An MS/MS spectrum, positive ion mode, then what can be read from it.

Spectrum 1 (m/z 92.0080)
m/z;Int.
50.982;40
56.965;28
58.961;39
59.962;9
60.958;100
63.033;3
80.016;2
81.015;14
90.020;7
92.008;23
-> Likely inorganic or metal-containing ion. Retention time: 91 s.

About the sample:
MS platform: Q Exactive Plus
Extract: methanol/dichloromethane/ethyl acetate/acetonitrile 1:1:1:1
Setting: city: McLoud
State: OK
Method: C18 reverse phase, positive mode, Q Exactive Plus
Material: backyard soil
Study: Universtiy of Oklahoma USA soils 2019
